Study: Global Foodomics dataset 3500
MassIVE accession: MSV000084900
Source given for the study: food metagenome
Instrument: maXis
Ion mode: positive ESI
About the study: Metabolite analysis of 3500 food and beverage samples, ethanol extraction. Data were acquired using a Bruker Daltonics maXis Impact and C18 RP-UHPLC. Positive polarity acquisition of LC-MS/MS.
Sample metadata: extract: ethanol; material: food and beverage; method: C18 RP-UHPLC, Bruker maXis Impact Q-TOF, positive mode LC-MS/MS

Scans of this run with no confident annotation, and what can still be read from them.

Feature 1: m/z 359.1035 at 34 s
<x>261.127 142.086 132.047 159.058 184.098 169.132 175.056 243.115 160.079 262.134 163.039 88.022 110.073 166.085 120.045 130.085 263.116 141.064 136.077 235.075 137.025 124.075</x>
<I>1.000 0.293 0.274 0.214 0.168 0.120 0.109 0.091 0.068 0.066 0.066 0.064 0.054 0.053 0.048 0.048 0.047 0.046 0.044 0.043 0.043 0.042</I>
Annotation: [M+H]+ of C11H23N2O7PS, probably Phosphopantetheine, CC(C)(COP(=O)(O)O)C(O)C(=O)NCCC(=O)NCCS. Class: Organic phosphoric acids and derivatives.
Candidates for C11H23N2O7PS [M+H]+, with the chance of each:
- Phosphopantetheine, CC(C)(COP(=O)(O)O)C(O)C(=O)NCCC(=O)NCCS 80%
- other 20%
Fragment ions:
- 263.116 C10H20N2O4P+ (CH4O3S lost)
- 261.127 C11H21N2O3S+ from *CC(C)(C)C(O)C(=O)NCCC(=O)NCCS
- 235.075 C8H15N2O4S+ (C3H9O3P lost)
- 169.132 C9H17N2O+ (C2H7O6PS lost)
- 163.039 C9H7O3+ (C2H17N2O4PS lost)
- 160.079 C7H14NOS+ (C4H10NO6P lost)
- 159.058 C6H11N2OS+
- 142.086 C7H12NO2+
- 132.047 C5H10NOS+ from *CCC(=O)NCCS
- 130.085 C6H12NO2+
- 124.075 C7H10NO+
- 120.045 C7H6NO+
- 88.022 C3H6NS+

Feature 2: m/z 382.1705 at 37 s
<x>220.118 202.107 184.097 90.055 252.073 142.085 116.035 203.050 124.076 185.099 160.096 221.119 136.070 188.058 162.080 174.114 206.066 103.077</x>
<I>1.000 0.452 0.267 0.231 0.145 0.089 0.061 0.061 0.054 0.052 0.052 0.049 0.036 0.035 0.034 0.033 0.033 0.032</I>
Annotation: Tentatively CC(C)(COC1OC(CO)C(O)C(O)C1O)C(O)C(=O)NCCC(=O)O or a related isomer (C15H27NO10, [M+H]+). Class: Fatty Acyls.
Candidates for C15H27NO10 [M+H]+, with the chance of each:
- CC(C)(COC1OC(CO)C(O)C(O)C1O)C(O)C(=O)NCCC(=O)O 24%
- other 76%
Fragment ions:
- 220.118 C9H18NO5+ (C6H10O5 lost)
- 202.107 C9H16NO4+ (C6H12O6 lost)
- 184.097 C9H14NO3+ (C6H14O7 lost)
- 160.096 C7H14NO3+
- 142.085 C7H12NO2+
- 124.076 C7H10NO+
- 116.035 C4H6NO3+
- 90.055 C3H8NO2+

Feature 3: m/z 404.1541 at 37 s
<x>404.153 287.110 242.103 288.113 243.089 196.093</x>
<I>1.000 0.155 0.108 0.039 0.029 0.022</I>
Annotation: Tentative composition C15H27NNaO10+.
Fragment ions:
- 404.153 C15H27NNaO10+ (precursor)
- 242.103 C11H16NO5+ (C4H11NaO5 lost)
- 196.093 C8H15NNaO3+

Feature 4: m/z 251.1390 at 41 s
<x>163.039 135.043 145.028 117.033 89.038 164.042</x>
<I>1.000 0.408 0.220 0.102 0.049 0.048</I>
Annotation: [M+H]+ of C13H18N2O3, probably Caffeoyl putrescin, NCCCCNC(=O)C=Cc1ccc(O)c(O)c1. Class: Cinnamic acids and derivatives.
Candidates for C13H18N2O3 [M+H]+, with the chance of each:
- Caffeoyl putrescin, NCCCCNC(=O)C=Cc1ccc(O)c(O)c1 88%
- other 12%
Fragment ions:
- 163.039 C9H7O3+ caffeoyl acylium
- 135.043 C8H7O2+ from *C=Cc1ccc(O)c(O)c1
- 117.033 C8H5O+ (C5H14N2O2 lost)
- 89.038 C7H5+ (C6H14N2O3 lost)

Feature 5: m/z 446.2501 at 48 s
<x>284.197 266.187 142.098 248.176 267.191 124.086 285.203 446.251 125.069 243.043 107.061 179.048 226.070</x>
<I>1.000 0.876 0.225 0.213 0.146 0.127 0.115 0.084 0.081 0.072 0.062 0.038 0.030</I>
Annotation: Likely formula C20H35N3O8 ([M+H]+, ion C20H36N3O8+).
Fragment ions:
- 446.251 C20H36N3O8+ (precursor)
- 284.197 C14H26N3O3+ (C6H10O5 lost)
- 266.187 C14H24N3O2+ (C6H12O6 lost)
- 248.176 C14H22N3O+ (C6H14O7 lost)
- 124.086 C6H10N3+
- 107.061 C6H7N2+

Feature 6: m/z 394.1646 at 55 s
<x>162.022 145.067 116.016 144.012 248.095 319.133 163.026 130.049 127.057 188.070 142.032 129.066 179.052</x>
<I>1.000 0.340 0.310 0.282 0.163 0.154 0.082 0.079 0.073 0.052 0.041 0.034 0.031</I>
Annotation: Tentatively CCCC(O)CSCC(NC(=O)CCC(N)C(=O)O)C(=O)NCC(=O)O or a related isomer (C15H27N3O7S, [M+H]+). Class: Carboxylic acids and derivatives.
Candidates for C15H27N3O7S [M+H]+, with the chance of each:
- NC(CCC(=O)NC(CSCCCCCO)C(=O)NCC(=O)O)C(=O)O 9%
- CC(C)(CCO)SCC(NC(=O)CCC(N)C(=O)O)C(=O)NCC(=O)O 9%
- CCCC(O)CSCC(NC(=O)CCC(N)C(=O)O)C(=O)NCC(=O)O 5%
- other 77%
Fragment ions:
- 319.133 C13H23N2O5S+ (C2H5NO2 lost)
- 248.095 C10H18NO4S+ (C5H10N2O3 lost)
- 188.070 C11H10NO2+
- 162.022 C5H8NO3S+
- 145.067 C7H13OS+
- 144.012 C5H6NO2S+
- 142.032 C6H8NOS+
- 130.049 C5H8NO3+
- 127.057 C7H11S+
- 116.016 C4H6NOS+

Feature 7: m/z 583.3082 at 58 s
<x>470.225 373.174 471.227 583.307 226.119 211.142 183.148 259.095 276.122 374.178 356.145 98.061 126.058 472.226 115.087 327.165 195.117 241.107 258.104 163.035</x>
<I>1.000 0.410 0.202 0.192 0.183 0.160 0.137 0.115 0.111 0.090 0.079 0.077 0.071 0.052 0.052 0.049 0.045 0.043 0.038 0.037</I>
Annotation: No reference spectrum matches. Formula: undetermined. Low-mass fragments fit 115.087 C5H11N2O+, 98.061 C5H8NO+.

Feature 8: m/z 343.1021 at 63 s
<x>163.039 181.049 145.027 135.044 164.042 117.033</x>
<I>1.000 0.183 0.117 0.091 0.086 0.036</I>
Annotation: Tentatively Caffeic acid hexoside, O=C(C=Cc1ccc(O)c(O)c1)OC1OC(CO)C(O)C(O)C1O or a related isomer (C15H18O9, [M+H]+). Class: Cinnamic acids and derivatives.
Candidates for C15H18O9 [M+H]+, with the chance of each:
- Caffeic acid hexoside, O=C(C=Cc1ccc(O)c(O)c1)OC1OC(CO)C(O)C(O)C1O 60%
- Caffeic acid 3-glucoside, O=C(O)C=Cc1ccc(O)c(OC2OC(CO)C(O)C(O)C2O)c1 4%
- other 36%
Fragment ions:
- 181.049 C9H9O4+ (C6H10O5 lost)
- 163.039 C9H7O3+ (C6H12O6 lost)
- 145.027 C9H5O2+ (C6H14O7 lost)
- 135.044 C8H7O2+

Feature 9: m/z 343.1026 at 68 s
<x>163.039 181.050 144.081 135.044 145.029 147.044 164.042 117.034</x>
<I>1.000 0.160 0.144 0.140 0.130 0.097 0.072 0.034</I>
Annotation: Tentatively Caffeic acid hexoside, O=C(C=Cc1ccc(O)c(O)c1)OC1OC(CO)C(O)C(O)C1O or a related isomer (C15H18O9, [M+H]+). Class: Cinnamic acids and derivatives.
Candidates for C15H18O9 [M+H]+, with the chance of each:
- Caffeic acid hexoside, O=C(C=Cc1ccc(O)c(O)c1)OC1OC(CO)C(O)C(O)C1O 59%
- Caffeic acid 3-glucoside, O=C(O)C=Cc1ccc(O)c(OC2OC(CO)C(O)C(O)C2O)c1 4%
- other 37%
Fragment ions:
- 181.050 C9H9O4+ (C6H10O5 lost)
- 163.039 C9H7O3+ (C6H12O6 lost)
- 147.044 C9H7O2+ (C6H12O7 lost)
- 145.029 C9H5O2+ (C6H14O7 lost)
- 135.044 C8H7O2+

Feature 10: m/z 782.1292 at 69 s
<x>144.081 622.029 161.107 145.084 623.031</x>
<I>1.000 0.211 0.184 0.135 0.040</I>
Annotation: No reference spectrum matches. Formula: undetermined. Low-mass fragments fit 161.107 C10H13N2+, 144.081 C10H10N+.

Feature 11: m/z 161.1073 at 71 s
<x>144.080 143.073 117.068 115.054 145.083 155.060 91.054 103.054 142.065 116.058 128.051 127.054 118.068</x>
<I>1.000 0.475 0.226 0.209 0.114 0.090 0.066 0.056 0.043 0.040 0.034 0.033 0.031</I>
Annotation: [M+H]+ of C10H12N2, probably Tryptamine, NCCc1c[nH]c2ccccc12. Class: Indoles and derivatives.
Candidates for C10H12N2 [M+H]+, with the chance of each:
- Tryptamine, NCCc1c[nH]c2ccccc12 83%
- other 17%
Fragment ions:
- 144.080 C10H10N+ (NH3 lost)
- 143.073 C10H9N+•
- 115.054 C9H7+ (CH6N2 lost)
- 103.054 C8H7+ (C2H6N2 lost)
- 91.054 C7H7+ (C3H6N2 lost)

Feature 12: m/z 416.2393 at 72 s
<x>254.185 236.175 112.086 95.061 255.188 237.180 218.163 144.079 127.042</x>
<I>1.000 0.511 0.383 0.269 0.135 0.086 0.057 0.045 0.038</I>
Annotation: Likely formula C19H33N3O7 ([M+H]+, ion C19H34N3O7+).
Fragment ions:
- 254.185 C13H24N3O2+ (C6H10O5 lost)
- 236.175 C13H22N3O+ (C6H12O6 lost)
- 112.086 C5H10N3+
- 95.061 C5H7N2+

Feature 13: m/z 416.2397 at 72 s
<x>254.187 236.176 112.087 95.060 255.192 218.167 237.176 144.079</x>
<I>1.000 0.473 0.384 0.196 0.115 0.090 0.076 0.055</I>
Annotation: Likely formula C19H33N3O7 ([M+H]+, ion C19H34N3O7+).
Fragment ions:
- 236.176 C13H22N3O+ (C6H12O6 lost)
- 112.087 C5H10N3+
- 95.060 C5H7N2+

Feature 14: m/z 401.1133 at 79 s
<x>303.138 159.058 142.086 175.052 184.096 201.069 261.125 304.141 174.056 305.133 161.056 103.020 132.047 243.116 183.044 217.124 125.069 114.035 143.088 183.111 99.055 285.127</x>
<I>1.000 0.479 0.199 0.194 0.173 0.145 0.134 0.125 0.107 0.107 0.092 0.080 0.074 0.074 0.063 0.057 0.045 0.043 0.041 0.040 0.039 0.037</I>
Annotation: Tentatively S-acetylphosphopantotheine, CC(=O)SCCNC(=O)CCNC(=O)C(O)C(C)(C)COP(=O)(O)O (C13H25N2O8PS, [M+H]+). Class: Carboxylic acids and derivatives. This scan alone may not settle the call.
Candidates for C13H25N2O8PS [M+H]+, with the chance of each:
- S-acetylphosphopantotheine, CC(=O)SCCNC(=O)CCNC(=O)C(O)C(C)(C)COP(=O)(O)O 64%
- other 36%
Fragment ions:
- 303.138 C13H23N2O4S+ (H3PO4 lost)
- 217.124 C11H21O2S+ (C2H5N2O6P lost)
- 184.096 C9H14NO3+
- 175.052 C7H12O3P+
- 161.056 C5H9N2O4+
- 142.086 C7H12NO2+
- 132.047 C5H10NOS+

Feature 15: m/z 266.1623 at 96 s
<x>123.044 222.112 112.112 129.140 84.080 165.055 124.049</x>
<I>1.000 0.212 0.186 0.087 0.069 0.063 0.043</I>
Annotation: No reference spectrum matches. Formula: undetermined. Low-mass fragments fit 112.112 C7H14N+, 84.080 C5H10N+.

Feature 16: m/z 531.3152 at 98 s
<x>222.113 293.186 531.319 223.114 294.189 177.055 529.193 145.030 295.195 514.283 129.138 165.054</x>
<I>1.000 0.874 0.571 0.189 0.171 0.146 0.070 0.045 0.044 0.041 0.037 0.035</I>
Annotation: [M+H]+ of C28H42N4O6, probably Kukoamine A, O=C(CCc1ccc(O)c(O)c1)NCCCNCCCCNCCCNC(=O)CCc1ccc(O)c(O)c1. Class: Phenols.
Candidates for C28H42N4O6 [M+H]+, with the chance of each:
- Kukoamine A, O=C(CCc1ccc(O)c(O)c1)NCCCNCCCCNCCCNC(=O)CCc1ccc(O)c(O)c1 82%
- Kukoamine B, NCCCN(CCCCNCCCNC(=O)CCc1ccc(O)c(O)c1)C(=O)CCc1ccc(O)c(O)c1 14%
- other 4%
Fragment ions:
- 531.319 C28H43N4O6+ (precursor)
- 293.186 C16H25N2O3+ from *CCCCNCCCNC(=O)CCc1ccc(O)c(O)c1
- 222.113 C12H16NO3+ from *CCCNC(=O)CCc1ccc(O)c(O)c1
- 177.055 C10H9O3+

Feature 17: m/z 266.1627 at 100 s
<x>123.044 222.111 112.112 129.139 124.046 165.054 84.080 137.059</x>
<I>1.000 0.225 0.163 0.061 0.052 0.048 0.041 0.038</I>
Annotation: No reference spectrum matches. Formula: undetermined. Low-mass fragments fit 129.139 C7H17N2+, 112.112 C7H14N+.

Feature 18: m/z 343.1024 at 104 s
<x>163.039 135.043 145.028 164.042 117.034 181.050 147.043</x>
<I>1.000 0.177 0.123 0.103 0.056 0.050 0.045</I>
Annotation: Tentatively Caffeic acid hexoside, O=C(C=Cc1ccc(O)c(O)c1)OC1OC(CO)C(O)C(O)C1O or a related isomer (C15H18O9, [M+H]+). Class: Cinnamic acids and derivatives.
Candidates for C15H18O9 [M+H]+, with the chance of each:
- Caffeic acid hexoside, O=C(C=Cc1ccc(O)c(O)c1)OC1OC(CO)C(O)C(O)C1O 60%
- Caffeic acid 3-glucoside, O=C(O)C=Cc1ccc(O)c(OC2OC(CO)C(O)C(O)C2O)c1 4%
- other 36%
Fragment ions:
- 163.039 C9H7O3+ (C6H12O6 lost)
- 147.043 C9H7O2+ (C6H12O7 lost)
- 145.028 C9H5O2+ (C6H14O7 lost)
- 135.043 C8H7O2+
- 117.034 C8H5O+

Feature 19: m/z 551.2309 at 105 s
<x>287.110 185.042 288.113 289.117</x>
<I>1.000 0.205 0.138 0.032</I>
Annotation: Tentative composition C22H40NaO14+.
Fragment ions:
- 185.042 C6H10NaO5+

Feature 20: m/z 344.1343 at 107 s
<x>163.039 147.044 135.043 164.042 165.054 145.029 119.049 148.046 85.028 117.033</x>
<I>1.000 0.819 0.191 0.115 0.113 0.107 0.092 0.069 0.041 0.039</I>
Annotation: Likely formula C15H18O8 ([M+NH4]+, ion C15H22NO8+).
Fragment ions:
- 165.054 C9H9O3+ (C6H13NO5 lost)
- 163.039 C9H7O3+ (C6H15NO5 lost)
- 147.044 C9H7O2+ (C6H15NO6 lost)
- 145.029 C9H5O2+ (C6H17NO6 lost)
- 119.049 C8H7O+
- 85.028 C4H5O2+

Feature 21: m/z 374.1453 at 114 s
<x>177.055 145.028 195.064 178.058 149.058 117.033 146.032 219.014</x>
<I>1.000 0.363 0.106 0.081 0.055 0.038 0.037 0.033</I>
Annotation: Tentatively COc1cc(C=CC(=O)O)ccc1OC1OC(CO)C(O)C(O)C1O or a related isomer (C16H20O9, [M+NH4]+). Class: Organooxygen compounds.
Candidates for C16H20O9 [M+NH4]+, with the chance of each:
- COc1cc(C=CC(=O)O)ccc1OC1OC(CO)C(O)C(O)C1O 36%
- Feruloyl Hexoside, COc1cc(C=CC(=O)OC2OC(CO)C(O)C(O)C2O)ccc1O 12%
- other 52%
Fragment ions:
- 195.064 C10H11O4+ (C6H13NO5 lost)
- 177.055 C10H9O3+ (C6H15NO6 lost)
- 145.028 C9H5O2+

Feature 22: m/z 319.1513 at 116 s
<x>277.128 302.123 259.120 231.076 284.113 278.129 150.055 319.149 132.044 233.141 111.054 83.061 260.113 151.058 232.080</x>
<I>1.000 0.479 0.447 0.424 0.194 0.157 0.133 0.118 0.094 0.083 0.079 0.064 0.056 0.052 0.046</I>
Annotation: Tentative composition C14H19N6O3+.
Fragment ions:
- 319.149 C14H19N6O3+ (precursor)
- 302.123 C14H16N5O3+ (NH3 lost)
- 284.113 C14H14N5O2+ (H2O + NH3 lost)
- 277.128 C13H17N4O3+ (CH2N2 lost)
- 260.113 C12H14N5O2+ (C2H5NO lost)
- 259.120 C13H15N4O2+ (CH4N2O lost)
- 233.141 C12H17N4O+ (C2H2N2O2 lost)
- 231.076 C12H11N2O3+ (C2H8N4 lost)
- 150.055 C8H8NO2+ (C6H11N5O lost)
- 132.044 C8H6NO+ (C6H13N5O2 lost)
- 83.061 C4H7N2+
